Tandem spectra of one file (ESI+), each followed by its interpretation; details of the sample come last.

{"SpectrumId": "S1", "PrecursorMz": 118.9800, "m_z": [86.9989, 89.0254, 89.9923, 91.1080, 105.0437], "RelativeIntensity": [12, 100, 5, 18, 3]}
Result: Likely inorganic or metal-containing ion. A better scan would help confirm this. RT = 10.4 min

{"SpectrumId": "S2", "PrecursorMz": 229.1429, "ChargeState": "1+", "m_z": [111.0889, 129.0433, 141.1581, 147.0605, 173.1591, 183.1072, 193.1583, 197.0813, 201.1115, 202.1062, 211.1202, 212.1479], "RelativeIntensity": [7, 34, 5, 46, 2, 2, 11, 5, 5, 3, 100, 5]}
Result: The ion is C12H21O4+. A better scan would help confirm this. Some main peaks are unassigned, so the spectrum may be mixed. RT = 10.4 min

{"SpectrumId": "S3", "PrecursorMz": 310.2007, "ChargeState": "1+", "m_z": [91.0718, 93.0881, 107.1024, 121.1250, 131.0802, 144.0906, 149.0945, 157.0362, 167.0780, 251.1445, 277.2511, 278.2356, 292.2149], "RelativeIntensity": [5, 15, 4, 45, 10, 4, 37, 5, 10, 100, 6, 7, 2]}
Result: Best ion formula, uncertain: C15H29NNaO4+. This ion alone may not settle the call. Some main peaks are unassigned, so the spectrum may be mixed. RT = 10.4 min

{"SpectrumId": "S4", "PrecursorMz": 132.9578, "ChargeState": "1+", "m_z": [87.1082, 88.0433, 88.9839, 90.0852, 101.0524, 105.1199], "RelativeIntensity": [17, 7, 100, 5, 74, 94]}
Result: Likely inorganic or metal-containing ion. A better scan would help confirm this. RT = 10.4 min

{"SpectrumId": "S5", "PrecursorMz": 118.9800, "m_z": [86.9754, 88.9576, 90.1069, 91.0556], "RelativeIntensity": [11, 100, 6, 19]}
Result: Likely inorganic or metal-containing ion. A better scan would help confirm this. RT = 10.4 min

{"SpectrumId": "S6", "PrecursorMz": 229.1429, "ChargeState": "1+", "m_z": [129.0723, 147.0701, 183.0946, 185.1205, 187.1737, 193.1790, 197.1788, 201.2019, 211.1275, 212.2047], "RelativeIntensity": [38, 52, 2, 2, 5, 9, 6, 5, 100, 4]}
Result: Best ion formula, uncertain: C12H21O4+. A better scan would help confirm this. Some main peaks are unassigned, so the spectrum may be mixed. RT = 10.4 min

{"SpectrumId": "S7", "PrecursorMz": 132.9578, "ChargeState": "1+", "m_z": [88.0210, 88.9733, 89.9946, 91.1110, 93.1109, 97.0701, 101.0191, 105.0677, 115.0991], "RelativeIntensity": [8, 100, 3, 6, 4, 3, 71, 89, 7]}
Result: Likely inorganic or metal-containing ion. A better scan would help confirm this. RT = 10.4 min

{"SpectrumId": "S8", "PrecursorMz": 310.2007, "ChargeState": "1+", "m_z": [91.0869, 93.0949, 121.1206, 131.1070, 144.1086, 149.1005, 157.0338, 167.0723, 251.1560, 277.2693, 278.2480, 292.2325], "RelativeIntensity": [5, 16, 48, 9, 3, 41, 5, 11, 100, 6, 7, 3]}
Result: Best ion formula, uncertain: C15H29NNaO4+. This ion alone may not settle the call. Some main peaks are unassigned, so the spectrum may be mixed. RT = 10.4 min

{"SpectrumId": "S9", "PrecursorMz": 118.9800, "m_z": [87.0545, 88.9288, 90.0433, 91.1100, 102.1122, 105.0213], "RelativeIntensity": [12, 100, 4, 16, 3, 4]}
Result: Likely inorganic or metal-containing ion. A better scan would help confirm this. RT = 10.4 min

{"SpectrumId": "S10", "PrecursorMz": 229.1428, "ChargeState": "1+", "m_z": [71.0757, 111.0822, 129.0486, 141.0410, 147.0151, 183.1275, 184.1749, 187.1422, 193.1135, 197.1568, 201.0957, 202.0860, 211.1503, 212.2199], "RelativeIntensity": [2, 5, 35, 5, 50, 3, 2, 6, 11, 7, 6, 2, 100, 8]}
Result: The ion is C12H21O4+. A better scan would help confirm this. Some main peaks are unassigned, so the spectrum may be mixed. RT = 10.4 min

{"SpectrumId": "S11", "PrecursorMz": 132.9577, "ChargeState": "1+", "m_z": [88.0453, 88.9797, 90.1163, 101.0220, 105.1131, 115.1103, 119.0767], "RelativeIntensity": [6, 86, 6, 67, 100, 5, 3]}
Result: Likely inorganic or metal-containing ion. A better scan would help confirm this. RT = 10.4 min

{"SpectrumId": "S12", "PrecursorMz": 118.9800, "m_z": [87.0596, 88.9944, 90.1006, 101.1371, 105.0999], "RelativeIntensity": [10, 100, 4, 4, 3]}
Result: Likely inorganic or metal-containing ion. A better scan would help confirm this. RT = 10.4 min

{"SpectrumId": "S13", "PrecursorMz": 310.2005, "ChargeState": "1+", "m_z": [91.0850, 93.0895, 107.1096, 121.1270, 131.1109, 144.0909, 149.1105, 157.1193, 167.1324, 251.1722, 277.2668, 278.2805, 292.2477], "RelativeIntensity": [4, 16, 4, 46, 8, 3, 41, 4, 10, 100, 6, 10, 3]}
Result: The ion is C15H29NNaO4+. This ion alone may not settle the call. Some main peaks are unassigned, so the spectrum may be mixed. RT = 10.4 min

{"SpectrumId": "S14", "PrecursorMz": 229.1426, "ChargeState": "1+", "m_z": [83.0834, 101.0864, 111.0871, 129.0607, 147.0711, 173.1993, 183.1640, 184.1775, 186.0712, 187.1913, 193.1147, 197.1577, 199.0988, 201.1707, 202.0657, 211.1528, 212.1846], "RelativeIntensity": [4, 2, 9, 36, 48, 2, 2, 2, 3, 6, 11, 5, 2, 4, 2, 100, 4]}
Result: Best ion formula, uncertain: C12H21O4+. A better scan would help confirm this. Some main peaks are unassigned, so the spectrum may be mixed. RT = 10.4 min

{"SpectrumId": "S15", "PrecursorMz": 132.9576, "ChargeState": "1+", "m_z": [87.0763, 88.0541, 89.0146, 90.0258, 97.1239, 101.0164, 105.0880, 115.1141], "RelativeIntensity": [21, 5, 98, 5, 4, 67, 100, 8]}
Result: Likely inorganic or metal-containing ion. A better scan would help confirm this. RT = 10.4 min

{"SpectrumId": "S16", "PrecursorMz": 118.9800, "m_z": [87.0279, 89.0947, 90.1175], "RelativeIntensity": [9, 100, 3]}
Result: Likely inorganic or metal-containing ion. A better scan would help confirm this. RT = 10.4 min

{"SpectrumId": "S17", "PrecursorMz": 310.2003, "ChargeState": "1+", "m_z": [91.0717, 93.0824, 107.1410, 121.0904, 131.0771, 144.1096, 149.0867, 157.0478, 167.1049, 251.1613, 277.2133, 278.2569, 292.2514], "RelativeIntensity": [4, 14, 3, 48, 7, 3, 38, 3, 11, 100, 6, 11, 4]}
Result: Best ion formula, uncertain: C15H29NNaO4+. This ion alone may not settle the call. Some main peaks are unassigned, so the spectrum may be mixed. RT = 10.4 min

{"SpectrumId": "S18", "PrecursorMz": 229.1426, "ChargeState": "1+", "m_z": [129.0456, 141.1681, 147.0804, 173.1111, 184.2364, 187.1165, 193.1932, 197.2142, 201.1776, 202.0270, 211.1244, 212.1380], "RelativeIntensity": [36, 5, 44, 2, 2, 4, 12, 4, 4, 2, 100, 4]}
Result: Best ion formula, uncertain: C12H21O4+. A better scan would help confirm this. Some main peaks are unassigned, so the spectrum may be mixed. RT = 10.4 min

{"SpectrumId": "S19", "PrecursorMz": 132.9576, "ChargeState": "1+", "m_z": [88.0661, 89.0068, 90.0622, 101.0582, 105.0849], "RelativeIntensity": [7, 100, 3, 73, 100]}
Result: Likely inorganic or metal-containing ion. A better scan would help confirm this. RT = 10.4 min

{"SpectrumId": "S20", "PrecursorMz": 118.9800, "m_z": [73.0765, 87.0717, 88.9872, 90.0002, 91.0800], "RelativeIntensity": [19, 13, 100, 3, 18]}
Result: Likely inorganic or metal-containing ion. A better scan would help confirm this. RT = 10.4 min

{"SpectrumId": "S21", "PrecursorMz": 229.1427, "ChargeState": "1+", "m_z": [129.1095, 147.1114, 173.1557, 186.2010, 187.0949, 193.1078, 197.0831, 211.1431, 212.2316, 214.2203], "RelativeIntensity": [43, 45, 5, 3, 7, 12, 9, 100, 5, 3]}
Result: Best ion formula, uncertain: C12H21O4+. A better scan would help confirm this. Some main peaks are unassigned, so the spectrum may be mixed. RT = 10.5 min

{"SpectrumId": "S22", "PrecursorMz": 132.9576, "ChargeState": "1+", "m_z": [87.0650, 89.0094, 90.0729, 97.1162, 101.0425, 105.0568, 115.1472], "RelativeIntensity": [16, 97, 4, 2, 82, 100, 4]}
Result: Likely inorganic or metal-containing ion. A better scan would help confirm this. RT = 10.5 min

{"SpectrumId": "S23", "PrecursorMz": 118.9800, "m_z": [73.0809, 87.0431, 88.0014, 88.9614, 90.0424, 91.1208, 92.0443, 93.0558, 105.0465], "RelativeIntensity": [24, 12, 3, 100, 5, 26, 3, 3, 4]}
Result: Likely inorganic or metal-containing ion. A better scan would help confirm this. RT = 10.5 min

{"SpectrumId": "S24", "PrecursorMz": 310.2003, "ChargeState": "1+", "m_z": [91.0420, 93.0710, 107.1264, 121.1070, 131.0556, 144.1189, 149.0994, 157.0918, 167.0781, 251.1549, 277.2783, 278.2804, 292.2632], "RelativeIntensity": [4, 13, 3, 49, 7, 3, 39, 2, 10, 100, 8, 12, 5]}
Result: Best ion formula, uncertain: C15H29NNaO4+. This ion alone may not settle the call. Some main peaks are unassigned, so the spectrum may be mixed. RT = 10.5 min

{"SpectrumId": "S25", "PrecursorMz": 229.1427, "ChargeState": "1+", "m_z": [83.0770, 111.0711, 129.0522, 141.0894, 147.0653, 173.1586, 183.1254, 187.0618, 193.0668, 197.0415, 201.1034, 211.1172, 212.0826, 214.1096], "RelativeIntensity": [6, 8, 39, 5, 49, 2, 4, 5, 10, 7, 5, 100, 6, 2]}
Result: The ion is C12H21O4+. A better scan would help confirm this. Some main peaks are unassigned, so the spectrum may be mixed. RT = 10.5 min

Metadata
Source: Homo sapiens
Mass spectrometer: LTQ Orbitrap Velos (Thermo Scientific)
Study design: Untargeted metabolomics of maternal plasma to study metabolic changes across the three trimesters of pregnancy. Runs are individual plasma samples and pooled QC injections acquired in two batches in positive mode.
Material: maternal plasma
Study: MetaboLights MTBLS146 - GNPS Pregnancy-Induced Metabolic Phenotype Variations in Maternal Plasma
Keywords: Homo sapiens
